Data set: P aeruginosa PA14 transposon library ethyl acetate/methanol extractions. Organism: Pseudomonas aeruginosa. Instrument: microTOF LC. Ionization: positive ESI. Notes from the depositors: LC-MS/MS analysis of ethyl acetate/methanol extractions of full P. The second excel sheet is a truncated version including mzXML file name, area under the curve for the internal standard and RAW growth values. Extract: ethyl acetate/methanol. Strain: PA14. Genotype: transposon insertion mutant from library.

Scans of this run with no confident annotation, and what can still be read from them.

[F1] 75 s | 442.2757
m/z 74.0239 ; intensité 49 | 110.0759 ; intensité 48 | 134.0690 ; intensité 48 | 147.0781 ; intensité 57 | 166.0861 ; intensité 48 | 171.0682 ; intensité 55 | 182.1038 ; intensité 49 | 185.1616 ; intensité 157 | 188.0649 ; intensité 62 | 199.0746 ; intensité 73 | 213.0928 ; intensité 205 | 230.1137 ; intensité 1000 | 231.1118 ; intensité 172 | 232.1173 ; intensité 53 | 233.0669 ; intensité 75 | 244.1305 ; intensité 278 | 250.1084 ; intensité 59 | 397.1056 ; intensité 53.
Best ion formula, uncertain: C25H36N3O4+. This spectrum alone may not be enough to confirm it. (p = 0.66).
Peak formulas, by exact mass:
  74.0239 = C2H4NO2+
  147.0781 = C5H11N2O3+
  166.0861 = C9H12NO2+
  188.0649 = C6H10N3O4+
  199.0746 = C13H11O2+
  213.0928 = C14H13O2+
  230.1137 = C9H16N3O4+
  231.1118 = C13H15N2O2+
  250.1084 = C13H16NO4+

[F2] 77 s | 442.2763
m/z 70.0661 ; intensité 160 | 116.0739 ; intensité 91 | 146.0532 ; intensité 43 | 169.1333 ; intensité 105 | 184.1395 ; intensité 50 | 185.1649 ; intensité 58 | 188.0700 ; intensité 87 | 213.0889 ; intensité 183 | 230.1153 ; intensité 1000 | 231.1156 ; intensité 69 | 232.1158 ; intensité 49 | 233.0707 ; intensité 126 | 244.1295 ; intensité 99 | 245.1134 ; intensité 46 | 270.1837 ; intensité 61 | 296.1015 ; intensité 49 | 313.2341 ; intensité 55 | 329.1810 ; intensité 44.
Best ion formula, uncertain: C25H36N3O4+. This spectrum alone may not be enough to confirm it. (p = 0.55).
Peak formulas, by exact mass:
  70.0661 = C4H8N+
  169.1333 = C9H17N2O+
  185.1649 = C10H21N2O+
  188.0700 = C11H10NO2+
  231.1156 = C18H15+
  233.0707 = C15H9N2O+
  244.1295 = C10H18N3O4+

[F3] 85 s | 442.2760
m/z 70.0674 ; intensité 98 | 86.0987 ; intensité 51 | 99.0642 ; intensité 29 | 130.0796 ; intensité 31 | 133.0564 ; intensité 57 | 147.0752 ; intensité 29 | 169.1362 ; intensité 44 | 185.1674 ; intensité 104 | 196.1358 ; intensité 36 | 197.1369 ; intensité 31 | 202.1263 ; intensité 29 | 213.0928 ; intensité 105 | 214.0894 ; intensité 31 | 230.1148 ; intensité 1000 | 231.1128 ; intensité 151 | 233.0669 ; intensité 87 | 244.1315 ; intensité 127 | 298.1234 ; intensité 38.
Best ion formula, uncertain: C25H36N3O4+. This spectrum alone may not be enough to confirm it. (p = 0.66).
Peak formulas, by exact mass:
  213.0928 = C14H13O2+
  231.1128 = C13H15N2O2+

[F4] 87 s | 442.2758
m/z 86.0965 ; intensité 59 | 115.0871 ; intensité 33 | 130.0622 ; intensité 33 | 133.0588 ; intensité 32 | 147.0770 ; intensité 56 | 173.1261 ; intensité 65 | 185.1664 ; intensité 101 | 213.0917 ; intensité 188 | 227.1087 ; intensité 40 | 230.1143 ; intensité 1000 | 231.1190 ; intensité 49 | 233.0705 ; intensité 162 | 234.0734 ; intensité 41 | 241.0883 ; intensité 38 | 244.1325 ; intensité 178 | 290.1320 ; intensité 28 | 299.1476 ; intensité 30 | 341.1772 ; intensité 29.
Best ion formula, uncertain: C25H36N3O4+. This spectrum alone may not be enough to confirm it. (p = 0.73).
Peak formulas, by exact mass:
  86.0965 = C5H12N+
  147.0770 = C5H11N2O3+
  185.1664 = C10H21N2O+
  213.0917 = C14H13O2+
  227.1087 = C15H15O2+
  230.1143 = C9H16N3O4+
  233.0705 = C15H9N2O+
  244.1325 = C15H18NO2+

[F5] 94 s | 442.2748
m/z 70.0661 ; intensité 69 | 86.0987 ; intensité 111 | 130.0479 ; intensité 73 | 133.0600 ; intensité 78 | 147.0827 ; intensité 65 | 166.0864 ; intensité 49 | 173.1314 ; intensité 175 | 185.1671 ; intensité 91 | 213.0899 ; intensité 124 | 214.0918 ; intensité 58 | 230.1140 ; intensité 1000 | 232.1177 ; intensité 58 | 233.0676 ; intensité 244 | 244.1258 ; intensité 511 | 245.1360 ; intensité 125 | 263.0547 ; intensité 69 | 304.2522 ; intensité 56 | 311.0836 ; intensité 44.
Best ion formula, uncertain: C25H36N3O4+. This spectrum alone may not be enough to confirm it. (p = 0.74).
Peak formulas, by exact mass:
  70.0661 = C4H8N+
  130.0479 = C5H8NO3+
  133.0600 = C4H9N2O3+
  166.0864 = C9H12NO2+
  173.1314 = C13H17+
  213.0899 = C14H13O2+
  230.1140 = C9H16N3O4+

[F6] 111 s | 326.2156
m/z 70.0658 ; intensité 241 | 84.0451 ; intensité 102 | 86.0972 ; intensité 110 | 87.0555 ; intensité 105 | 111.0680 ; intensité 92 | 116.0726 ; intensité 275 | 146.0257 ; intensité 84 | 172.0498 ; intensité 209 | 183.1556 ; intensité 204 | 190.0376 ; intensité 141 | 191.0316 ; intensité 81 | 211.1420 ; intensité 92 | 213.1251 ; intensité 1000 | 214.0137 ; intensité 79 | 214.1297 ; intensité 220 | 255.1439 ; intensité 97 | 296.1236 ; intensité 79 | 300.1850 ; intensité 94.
Best ion formula, uncertain: C21H28NO2+. This scan alone may not settle the call. (p = 0.75).
Peak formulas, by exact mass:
  70.0658 = C4H8N+
  84.0451 = C4H6NO+
  86.0972 = C5H12N+
  213.1251 = C15H17O+

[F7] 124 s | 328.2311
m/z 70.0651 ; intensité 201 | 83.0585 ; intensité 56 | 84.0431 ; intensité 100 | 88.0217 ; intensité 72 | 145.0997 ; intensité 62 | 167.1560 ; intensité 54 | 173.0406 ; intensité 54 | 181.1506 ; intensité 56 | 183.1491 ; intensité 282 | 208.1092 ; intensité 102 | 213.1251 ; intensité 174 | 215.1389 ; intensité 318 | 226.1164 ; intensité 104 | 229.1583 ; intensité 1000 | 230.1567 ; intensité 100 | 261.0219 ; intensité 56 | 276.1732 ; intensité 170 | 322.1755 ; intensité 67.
Best ion formula, uncertain: C14H34NO7+. This spectrum alone may not be enough to confirm it. Some main peaks are unassigned, so the spectrum may be mixed.

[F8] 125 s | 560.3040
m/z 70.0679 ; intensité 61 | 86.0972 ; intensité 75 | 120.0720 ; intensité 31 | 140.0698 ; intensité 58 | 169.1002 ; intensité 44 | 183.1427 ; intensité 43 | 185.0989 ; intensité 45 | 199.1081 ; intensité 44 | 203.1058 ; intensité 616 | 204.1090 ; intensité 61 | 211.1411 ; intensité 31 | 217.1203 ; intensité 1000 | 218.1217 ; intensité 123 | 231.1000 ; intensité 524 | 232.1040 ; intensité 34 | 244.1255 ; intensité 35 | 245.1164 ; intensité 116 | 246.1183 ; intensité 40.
Best ion formula, uncertain: C23H42N7O9+. This spectrum alone may not be enough to confirm it. (p = 0.61).
Peak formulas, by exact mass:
  86.0972 = C5H12N+
  140.0698 = C7H10NO2+
  169.1002 = C13H13+
  199.1081 = C9H15N2O3+

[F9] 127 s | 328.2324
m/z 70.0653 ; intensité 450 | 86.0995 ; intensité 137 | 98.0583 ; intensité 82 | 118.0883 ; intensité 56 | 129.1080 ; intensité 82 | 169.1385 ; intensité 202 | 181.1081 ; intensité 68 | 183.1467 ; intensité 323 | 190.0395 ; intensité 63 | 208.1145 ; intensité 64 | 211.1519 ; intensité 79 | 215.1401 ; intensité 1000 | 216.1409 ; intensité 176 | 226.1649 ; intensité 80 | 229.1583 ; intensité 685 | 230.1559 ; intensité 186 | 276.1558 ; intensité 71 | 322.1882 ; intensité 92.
Best ion formula, uncertain: C14H34NO7+. This spectrum alone may not be enough to confirm it. Some main peaks are unassigned, so the spectrum may be mixed.

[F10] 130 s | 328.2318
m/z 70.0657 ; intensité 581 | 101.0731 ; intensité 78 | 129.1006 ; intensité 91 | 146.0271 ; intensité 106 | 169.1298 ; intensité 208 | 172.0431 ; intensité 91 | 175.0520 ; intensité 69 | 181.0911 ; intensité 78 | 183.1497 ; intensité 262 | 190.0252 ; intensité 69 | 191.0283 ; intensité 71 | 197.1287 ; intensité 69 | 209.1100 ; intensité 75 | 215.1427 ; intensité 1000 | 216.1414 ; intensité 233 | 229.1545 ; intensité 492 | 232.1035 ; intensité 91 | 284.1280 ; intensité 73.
Best ion formula, uncertain: C14H34NO7+. This spectrum alone may not be enough to confirm it. Some main peaks are unassigned, so the spectrum may be mixed.

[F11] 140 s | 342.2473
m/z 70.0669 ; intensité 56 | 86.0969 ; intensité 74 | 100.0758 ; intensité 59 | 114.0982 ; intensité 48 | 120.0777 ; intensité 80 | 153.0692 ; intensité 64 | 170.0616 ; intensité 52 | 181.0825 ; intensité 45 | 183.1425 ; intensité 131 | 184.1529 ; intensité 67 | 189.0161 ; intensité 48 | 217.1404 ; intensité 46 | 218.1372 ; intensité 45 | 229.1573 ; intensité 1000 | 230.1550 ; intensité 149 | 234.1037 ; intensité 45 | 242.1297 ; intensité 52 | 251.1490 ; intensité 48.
Best ion formula, uncertain: C22H32NO2+. This scan alone may not settle the call. (p = 0.60).
Peak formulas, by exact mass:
  70.0669 = C4H8N+
  86.0969 = C5H12N+
  100.0758 = C5H10NO+
  153.0692 = C12H9+
  170.0616 = C11H8NO+
  229.1573 = C16H21O+
  230.1550 = C15H20NO+

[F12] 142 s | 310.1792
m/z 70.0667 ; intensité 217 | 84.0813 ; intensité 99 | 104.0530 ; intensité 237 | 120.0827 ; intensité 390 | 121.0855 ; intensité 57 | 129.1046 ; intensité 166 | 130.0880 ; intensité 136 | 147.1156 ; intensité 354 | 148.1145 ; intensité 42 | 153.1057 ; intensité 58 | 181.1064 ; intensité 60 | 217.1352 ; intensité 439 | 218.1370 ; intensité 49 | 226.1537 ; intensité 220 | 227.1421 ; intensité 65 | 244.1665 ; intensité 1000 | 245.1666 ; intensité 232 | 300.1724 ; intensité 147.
Best ion formula, uncertain: C15H24N3O4+. This spectrum alone may not be enough to confirm it. (p = 0.74).
Peak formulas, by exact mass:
  70.0667 = C4H8N+
  84.0813 = C5H10N+
  130.0880 = C6H12NO2+
  147.1156 = C11H15+
  217.1352 = C13H17N2O+ loss of C2H7NO3
  226.1537 = C11H20N3O2+ loss of C4H4O2
  244.1665 = C11H22N3O3+ loss of C4H2O
Ranked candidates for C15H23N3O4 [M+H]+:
  Pro-Pro-Pro, O=C(O)C1CCCN1C(=O)C1CCCN1C(=O)C1CCCN1, p=0.41
  something else, p=0.59

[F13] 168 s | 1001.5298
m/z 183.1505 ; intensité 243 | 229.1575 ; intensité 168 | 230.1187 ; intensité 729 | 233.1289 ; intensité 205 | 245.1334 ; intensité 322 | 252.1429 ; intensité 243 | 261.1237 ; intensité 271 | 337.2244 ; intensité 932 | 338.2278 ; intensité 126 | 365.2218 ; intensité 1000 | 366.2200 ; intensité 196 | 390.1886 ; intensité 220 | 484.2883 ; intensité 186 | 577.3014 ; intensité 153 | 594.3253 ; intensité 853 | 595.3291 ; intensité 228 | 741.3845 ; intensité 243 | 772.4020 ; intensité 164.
Best ion formula, uncertain: C47H73N10O14+. This spectrum alone may not be enough to confirm it. (p = 0.50).
Peak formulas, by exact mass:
  183.1505 = C10H19N2O+
  229.1575 = C16H21O+
  233.1289 = C13H17N2O2+
Ranked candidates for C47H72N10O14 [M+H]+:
  CC(C)CC(NC(=O)C(NC(=O)C1CCCN1C(=O)C(CCC(=O)O)NC(=O)C(CCC(N)=O)NC(=O)C(N)Cc1ccc(O)cc1)C(C)C)C(=O)NCC(=O)N1CCCC1C(=O)NC(C(=O)O)C(C)C, p=0.19
  something else, p=0.81

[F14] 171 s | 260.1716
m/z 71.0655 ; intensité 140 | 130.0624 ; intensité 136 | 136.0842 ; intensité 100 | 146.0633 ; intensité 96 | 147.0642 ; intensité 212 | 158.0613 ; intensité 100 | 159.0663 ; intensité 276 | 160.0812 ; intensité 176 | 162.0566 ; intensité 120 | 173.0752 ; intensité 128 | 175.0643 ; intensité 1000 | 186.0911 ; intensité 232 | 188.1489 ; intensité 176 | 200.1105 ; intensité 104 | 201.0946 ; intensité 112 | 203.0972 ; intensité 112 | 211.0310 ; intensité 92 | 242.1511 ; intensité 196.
Probably not a sample metabolite as such: calcium adduct ion, CaC15H26N+. This scan alone may not settle the call. (p = 0.79)

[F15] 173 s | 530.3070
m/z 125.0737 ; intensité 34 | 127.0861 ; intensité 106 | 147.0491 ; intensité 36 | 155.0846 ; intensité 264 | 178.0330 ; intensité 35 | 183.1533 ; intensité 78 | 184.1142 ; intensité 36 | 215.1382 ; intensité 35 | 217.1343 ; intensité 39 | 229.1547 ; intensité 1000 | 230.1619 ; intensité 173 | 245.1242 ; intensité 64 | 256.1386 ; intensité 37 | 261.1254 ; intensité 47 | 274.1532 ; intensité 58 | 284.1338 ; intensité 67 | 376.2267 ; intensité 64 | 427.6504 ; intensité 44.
Tentatively CCC(C)C(NC(=O)C1CCCN1C(=O)CNC(=O)C1CCCN1C(=O)C(N)Cc1ccccc1)C(=O)O or a related isomer (C27H39N5O6, [M+H]+). Class: Polypeptides. (p = 0.52).
Peak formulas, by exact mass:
  127.0861 = C6H11N2O+
  155.0846 = C12H11+
  229.1547 = C11H21N2O3+
  230.1619 = C9H20N5O2+
  245.1242 = C9H17N4O4+
  284.1338 = C11H18N5O4+
Ranked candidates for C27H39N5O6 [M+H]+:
  CCC(C)C(NC(=O)C1CCCN1C(=O)CNC(=O)C1CCCN1C(=O)C(N)Cc1ccccc1)C(=O)O, p=0.36
  CC(C)CC(NC(=O)C1CCCN1C(=O)CNC(=O)C1CCCN1C(=O)C(N)Cc1ccccc1)C(=O)O (in silico), p=0.08
  CCC(C)C(NC(=O)C1CCCN1C(=O)C(Cc1ccccc1)NC(=O)C1CCCN1C(=O)CN)C(=O)O, p=0.04
  something else, p=0.52

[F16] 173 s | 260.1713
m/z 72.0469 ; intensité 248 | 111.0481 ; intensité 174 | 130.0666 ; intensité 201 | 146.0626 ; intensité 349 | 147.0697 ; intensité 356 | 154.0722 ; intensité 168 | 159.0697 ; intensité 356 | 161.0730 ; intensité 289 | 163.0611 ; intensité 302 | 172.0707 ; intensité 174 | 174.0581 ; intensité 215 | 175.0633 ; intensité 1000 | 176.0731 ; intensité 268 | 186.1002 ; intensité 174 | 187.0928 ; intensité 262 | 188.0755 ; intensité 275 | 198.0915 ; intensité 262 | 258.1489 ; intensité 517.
Probably not a sample metabolite as such: calcium adduct ion, CaC15H26N+. This scan alone may not settle the call. (p = 0.58)

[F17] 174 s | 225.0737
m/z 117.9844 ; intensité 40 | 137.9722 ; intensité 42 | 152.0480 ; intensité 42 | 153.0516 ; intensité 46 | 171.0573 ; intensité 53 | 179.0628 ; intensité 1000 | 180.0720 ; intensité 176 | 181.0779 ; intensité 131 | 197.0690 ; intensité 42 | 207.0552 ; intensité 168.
Probably not a sample metabolite as such: calcium adduct ion, CaC9H17N2S+. (p = 0.50)

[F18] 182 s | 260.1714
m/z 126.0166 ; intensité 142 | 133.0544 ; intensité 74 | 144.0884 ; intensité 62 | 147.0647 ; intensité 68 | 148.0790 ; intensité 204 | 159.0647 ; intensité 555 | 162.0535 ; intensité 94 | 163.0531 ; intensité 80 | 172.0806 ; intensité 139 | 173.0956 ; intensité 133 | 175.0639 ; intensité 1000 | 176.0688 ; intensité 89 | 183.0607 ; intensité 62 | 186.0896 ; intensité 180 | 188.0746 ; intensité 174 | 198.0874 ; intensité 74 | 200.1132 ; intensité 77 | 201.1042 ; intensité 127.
Probably not a sample metabolite as such: calcium adduct ion, CaC15H26N+. This scan alone may not settle the call. (p = 0.65)

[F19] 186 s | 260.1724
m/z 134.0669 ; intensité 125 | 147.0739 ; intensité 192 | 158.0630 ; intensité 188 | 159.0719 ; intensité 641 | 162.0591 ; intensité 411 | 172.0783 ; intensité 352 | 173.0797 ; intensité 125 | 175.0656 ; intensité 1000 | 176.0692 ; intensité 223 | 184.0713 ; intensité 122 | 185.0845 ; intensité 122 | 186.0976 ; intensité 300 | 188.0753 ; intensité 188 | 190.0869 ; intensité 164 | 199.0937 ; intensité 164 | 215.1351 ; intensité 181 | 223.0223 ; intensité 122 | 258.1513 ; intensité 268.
Probably not a sample metabolite as such: calcium adduct ion, CaC15H26N+. This scan alone may not settle the call. (p = 0.64)

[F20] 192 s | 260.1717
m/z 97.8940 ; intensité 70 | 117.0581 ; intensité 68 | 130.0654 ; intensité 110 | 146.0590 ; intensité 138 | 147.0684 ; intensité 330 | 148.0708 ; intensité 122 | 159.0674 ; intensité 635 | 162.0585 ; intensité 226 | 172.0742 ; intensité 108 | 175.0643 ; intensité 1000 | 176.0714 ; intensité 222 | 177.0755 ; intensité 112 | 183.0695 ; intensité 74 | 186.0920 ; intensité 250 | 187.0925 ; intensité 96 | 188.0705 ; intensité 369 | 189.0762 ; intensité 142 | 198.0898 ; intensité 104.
Probably not a sample metabolite as such: calcium adduct ion, CaC15H26N+. This scan alone may not settle the call. (p = 0.63)

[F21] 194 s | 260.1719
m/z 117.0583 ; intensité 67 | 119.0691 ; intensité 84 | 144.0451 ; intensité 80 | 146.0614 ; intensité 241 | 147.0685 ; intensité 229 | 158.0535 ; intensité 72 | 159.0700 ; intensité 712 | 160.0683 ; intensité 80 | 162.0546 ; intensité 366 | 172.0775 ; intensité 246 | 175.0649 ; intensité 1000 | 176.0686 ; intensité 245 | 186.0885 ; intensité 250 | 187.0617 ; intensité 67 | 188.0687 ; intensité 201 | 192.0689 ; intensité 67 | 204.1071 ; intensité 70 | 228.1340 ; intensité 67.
Probably not a sample metabolite as such: calcium adduct ion, CaC15H26N+. (p = 0.70)

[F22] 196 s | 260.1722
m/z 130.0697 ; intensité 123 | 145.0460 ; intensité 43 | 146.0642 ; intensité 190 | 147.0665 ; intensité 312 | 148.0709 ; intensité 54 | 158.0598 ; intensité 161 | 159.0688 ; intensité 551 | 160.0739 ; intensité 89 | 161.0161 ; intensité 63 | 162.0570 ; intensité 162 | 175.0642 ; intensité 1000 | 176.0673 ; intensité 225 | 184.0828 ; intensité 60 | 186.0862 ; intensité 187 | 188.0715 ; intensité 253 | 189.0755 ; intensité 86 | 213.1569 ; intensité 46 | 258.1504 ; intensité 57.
Probably not a sample metabolite as such: calcium adduct ion, CaC15H26N+. (p = 0.70)

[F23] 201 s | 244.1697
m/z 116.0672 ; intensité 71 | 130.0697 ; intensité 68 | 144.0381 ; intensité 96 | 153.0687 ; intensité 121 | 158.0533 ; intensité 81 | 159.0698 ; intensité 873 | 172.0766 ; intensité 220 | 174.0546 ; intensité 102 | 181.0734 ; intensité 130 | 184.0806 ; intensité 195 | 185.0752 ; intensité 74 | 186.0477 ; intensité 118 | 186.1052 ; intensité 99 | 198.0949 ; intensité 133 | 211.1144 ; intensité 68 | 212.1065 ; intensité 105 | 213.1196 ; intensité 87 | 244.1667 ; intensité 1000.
Ion formula C16H22NO+; adduct and structure open. Some main peaks are unassigned, so the spectrum may be mixed.

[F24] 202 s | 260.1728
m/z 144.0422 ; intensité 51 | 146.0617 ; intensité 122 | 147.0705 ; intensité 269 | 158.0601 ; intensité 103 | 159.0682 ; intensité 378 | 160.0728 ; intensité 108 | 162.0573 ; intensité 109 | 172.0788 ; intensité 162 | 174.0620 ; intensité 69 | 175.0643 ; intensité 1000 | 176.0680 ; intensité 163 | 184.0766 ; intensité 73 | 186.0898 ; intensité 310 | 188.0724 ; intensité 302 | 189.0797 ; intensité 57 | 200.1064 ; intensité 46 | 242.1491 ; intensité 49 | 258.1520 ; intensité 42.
Probably not a sample metabolite as such: calcium adduct ion, CaC15H26N+. (p = 0.82)

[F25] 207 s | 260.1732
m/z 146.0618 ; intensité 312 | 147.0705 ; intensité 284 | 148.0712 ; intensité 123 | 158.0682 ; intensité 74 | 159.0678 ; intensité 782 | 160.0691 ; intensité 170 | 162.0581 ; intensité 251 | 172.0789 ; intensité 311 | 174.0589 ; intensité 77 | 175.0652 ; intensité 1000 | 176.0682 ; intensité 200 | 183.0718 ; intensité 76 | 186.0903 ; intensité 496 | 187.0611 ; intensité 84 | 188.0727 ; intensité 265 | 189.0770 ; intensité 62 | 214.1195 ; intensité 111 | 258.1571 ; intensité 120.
Probably not a sample metabolite as such: calcium adduct ion, CaC15H26N+. (p = 0.82)
